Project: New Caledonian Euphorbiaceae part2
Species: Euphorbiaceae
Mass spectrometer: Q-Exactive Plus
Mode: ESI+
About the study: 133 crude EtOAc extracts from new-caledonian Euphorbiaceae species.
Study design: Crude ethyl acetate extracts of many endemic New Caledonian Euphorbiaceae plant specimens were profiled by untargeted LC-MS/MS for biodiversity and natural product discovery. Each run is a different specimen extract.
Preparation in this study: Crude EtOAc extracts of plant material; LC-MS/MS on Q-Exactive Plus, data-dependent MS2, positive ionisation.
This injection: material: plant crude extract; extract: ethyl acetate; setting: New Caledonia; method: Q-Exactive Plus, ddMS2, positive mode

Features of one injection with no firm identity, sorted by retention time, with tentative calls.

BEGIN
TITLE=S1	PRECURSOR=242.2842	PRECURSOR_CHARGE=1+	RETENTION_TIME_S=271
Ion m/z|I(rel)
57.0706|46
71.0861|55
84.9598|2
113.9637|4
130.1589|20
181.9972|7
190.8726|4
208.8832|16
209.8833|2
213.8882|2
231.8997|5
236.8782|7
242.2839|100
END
By mass alone: 130.1589 C8H20N+, 71.0861 C5H11+.

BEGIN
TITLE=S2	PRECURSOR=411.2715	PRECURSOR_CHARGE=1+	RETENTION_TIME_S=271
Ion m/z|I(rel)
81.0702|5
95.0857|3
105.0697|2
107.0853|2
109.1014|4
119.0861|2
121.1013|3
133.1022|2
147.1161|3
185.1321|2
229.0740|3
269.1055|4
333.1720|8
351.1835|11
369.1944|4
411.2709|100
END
By mass alone: 119.0861 C9H11+, 109.1014 C8H13+, 107.0853 C8H11+, 105.0697 C8H9+, 95.0857 C7H11+, 81.0702 C6H9+.

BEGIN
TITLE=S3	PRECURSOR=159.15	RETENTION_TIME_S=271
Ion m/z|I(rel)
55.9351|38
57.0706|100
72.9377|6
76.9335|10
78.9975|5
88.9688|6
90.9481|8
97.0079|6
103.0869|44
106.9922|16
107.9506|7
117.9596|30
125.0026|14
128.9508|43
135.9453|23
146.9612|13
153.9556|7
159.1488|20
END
By mass alone: 103.0869 C4H11N2O+.
